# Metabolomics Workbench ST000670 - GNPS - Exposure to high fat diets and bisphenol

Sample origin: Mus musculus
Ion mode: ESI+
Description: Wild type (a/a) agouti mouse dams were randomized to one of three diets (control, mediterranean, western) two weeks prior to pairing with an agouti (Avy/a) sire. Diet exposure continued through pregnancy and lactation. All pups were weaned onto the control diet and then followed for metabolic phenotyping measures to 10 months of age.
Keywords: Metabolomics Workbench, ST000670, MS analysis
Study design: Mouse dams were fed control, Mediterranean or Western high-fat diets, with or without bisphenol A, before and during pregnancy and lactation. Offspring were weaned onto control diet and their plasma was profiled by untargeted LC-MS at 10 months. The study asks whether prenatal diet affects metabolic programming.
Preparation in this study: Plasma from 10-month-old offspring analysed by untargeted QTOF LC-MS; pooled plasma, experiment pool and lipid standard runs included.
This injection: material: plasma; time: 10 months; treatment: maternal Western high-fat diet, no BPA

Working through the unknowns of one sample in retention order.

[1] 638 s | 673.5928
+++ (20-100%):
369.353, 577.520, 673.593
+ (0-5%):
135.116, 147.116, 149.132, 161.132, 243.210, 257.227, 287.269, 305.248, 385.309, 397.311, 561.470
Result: Ion formula probably C47H77O2+.

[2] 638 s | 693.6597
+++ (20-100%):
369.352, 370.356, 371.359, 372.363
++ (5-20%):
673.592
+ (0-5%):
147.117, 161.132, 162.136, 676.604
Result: Ion formula probably C48H85O2+.

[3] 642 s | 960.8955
+++ (20-100%):
946.882 [C60H116NO6+ (loss of CH2)], 960.897 [C61H118NO6+ (precursor)]
++ (5-20%):
102.128
+ (0-5%):
88.113, 943.810, 957.815
Result: Ion formula probably C61H118NO6+. (p = 0.80)

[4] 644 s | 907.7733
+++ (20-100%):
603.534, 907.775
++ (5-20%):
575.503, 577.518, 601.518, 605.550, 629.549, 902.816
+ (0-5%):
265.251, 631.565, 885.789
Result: Ion formula probably C57H104NaO6+. Likely class: Glycerolipids. (p = 0.50)

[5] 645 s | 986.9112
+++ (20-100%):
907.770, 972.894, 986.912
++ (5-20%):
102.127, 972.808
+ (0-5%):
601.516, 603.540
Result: Ion formula C63H120NO6+; adduct and structure open. This scan alone may not settle the call.

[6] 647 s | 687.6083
+++ (20-100%):
383.367 [C28H47+], 687.606 [C48H79O2+ (precursor)]
++ (5-20%):
369.353 [C27H45+], 385.310 [C26H41O2+], 647.537, 664.458
+ (0-5%):
135.115, 147.119, 203.176, 215.184, 301.290 [C22H37+], 305.248, 341.314, 343.252, 397.320, 451.362, 465.379, 496.272, 547.462, 608.393, 664.567, 664.600
Result: [M+H]+ of C48H78O2; probably SE 28:1/20:4, CCCCCC=CCC=CCC=CCC=CCCCC(=O)OC1CCC2(C)C(=CCC3C2CCC2(C)C(C(C)CCC(C)C(C)C)CCC32)C1 or a near isomer. Likely class: Steroids and steroid derivatives. (p = 0.74).
Ranked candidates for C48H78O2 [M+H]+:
SE 28:1/20:4, CCCCCC=CCC=CCC=CCC=CCCCC(=O)OC1CCC2(C)C(=CCC3C2CCC2(C)C(C(C)CCC(C)C(C)C)CCC32)C1, p=0.38
CCCCCC=CCC=CCC=CCCCCCCC(=O)OC1CCC2(C)C(=CCC3C2CCC2(C)C(C(C)C=CC(C)C(C)C)CCC32)C1, p=0.03
CCC=CCC=CCC=CCCCCCCCCC(=O)OC1CCC2(C)C(=CCC3C2CCC2(C)C(C(C)C=CC(CC)C(C)C)CCC32)C1, p=0.03
other, p=0.56

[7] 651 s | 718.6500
+++ (20-100%):
397.384 [C29H49+], 718.651 [C49H84NO2+ (precursor)]
++ (5-20%):
369.353 [C27H45+]
+ (0-5%):
147.117, 161.132, 243.211
Result: Tentatively SE 29:1/20:4, CCC=CCC=CCC=CCC=CCCCCCCC(=O)OC1CCC2(C)C(=CCC3C2CCC2(C)C(C(C)CCC(CC)C(C)C)CCC32)C1 or a related isomer (C49H80O2, [M+NH4]+). Likely class: Steroids and steroid derivatives. (p = 0.62).
Ranked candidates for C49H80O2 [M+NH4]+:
SE 29:1/20:4, CCC=CCC=CCC=CCC=CCCCCCCC(=O)OC1CCC2(C)C(=CCC3C2CCC2(C)C(C(C)CCC(CC)C(C)C)CCC32)C1, p=0.62
CCCCCC=CC=CC=CC=CCCCCCCCC(=O)OC1CCC2(C)C(=CCC3C2CCC2(C)C(C(C)CCC(C)C(C)C)CCC32)C1, p=0.03
other, p=0.35

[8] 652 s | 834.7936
+++ (20-100%):
383.368 [C28H47+], 537.524 [C35H69O3+], 561.525 [C37H69O3+], 730.647, 834.790 [C53H104NO5+ (precursor)]
++ (5-20%):
184.074, 397.384 [C29H49+], 575.504
+ (0-5%):
718.647, 730.581, 774.575, 817.756
Result: Ion formula probably C53H104NO5+.

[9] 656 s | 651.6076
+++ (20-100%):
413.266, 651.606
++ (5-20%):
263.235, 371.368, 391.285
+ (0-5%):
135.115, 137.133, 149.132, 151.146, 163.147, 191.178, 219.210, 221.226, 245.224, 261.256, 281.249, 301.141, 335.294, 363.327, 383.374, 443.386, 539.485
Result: Ion formula probably C45H79O2+.

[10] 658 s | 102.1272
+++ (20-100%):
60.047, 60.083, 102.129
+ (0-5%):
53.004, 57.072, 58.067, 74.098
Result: Ion formula probably C6H16N+. Possibly formed in the source.

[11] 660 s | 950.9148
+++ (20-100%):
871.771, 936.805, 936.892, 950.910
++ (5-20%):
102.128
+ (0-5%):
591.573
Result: Ion formula probably C60H120NO6+.

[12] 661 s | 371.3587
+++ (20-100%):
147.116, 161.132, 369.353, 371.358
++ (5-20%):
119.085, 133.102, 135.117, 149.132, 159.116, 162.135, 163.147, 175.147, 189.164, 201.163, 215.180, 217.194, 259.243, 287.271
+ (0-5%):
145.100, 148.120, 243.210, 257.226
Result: Ion formula probably C27H45+. What was isolated is the M+2 isotope of that ion. (p = 0.70)

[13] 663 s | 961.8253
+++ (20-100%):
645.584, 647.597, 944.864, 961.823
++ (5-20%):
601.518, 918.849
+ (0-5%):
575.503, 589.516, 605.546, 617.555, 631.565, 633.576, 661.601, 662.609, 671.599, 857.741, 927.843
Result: Ion formula probably C61H110NaO6+. This scan alone may not settle the call.

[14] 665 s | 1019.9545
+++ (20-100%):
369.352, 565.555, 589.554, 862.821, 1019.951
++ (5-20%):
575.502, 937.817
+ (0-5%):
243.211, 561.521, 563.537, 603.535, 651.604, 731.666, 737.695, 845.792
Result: Ion formula probably C72H123O2+. This scan alone may not settle the call.

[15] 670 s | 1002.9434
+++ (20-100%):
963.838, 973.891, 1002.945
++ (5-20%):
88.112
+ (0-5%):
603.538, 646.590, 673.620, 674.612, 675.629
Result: Ion formula probably C64H124NO6+. This scan alone may not settle the call. Some main peaks are unassigned, so the spectrum may be mixed.

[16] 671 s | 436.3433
+++ (20-100%):
149.023 [C8H5O3+], 150.027, 151.027, 167.032 [C8H7O4+], 391.283 [C24H39O4+ (loss of C2H7N)], 393.292, 436.340 [C26H46NO4+ (precursor)]
++ (5-20%):
168.033, 279.158 [C16H23O4+], 281.159, 393.254
+ (0-5%):
71.087, 88.109, 88.116, 102.127, 113.135, 169.040, 351.949, 358.127, 393.269, 419.320
Result: Likely formula C26H42O4 ([M+NH4]+, ion C26H46NO4+). Likely class: Benzene and substituted derivatives. (p = 0.81)

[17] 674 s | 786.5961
+++ (20-100%):
184.073 [C5H15NO4P+], 369.352 [C27H45+], 786.601 [C44H85NO8P+ (precursor)]
+ (0-5%):
287.275, 656.635
Result: Ion formula probably C44H85NO8P+. (p = 0.81)

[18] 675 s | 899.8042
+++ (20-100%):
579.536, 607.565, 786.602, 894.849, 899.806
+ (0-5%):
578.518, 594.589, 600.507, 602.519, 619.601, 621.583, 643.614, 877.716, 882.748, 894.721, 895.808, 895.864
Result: Ion formula probably C56H108NaO6+.

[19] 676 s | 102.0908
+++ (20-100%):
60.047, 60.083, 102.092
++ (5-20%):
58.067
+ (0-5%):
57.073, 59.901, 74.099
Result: Ion formula probably C5H12NO+.

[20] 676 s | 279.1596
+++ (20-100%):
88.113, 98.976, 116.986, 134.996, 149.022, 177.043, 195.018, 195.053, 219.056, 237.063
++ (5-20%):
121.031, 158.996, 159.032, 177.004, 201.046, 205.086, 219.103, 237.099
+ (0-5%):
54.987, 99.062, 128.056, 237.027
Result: Likely formula C16H22O4 ([M+H]+, ion C16H23O4+). Some main peaks are unassigned, so the spectrum may be mixed.

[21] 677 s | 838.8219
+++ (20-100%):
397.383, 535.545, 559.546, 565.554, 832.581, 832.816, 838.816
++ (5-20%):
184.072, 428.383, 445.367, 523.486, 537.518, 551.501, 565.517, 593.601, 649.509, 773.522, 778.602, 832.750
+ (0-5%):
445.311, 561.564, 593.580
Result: Ion formula probably C53H108NO5+.

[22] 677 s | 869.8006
+++ (20-100%):
869.794 [C55H106NaO5+ (precursor)]
++ (5-20%):
565.556 [C37H73O3+], 591.569, 864.830
+ (0-5%):
537.525, 549.489, 563.541, 577.517, 580.538, 581.542, 582.546, 593.587 [C39H77O3+], 605.559, 619.608, 782.573, 811.599, 847.808, 867.012
Result: Ion formula probably C55H106NaO5+.
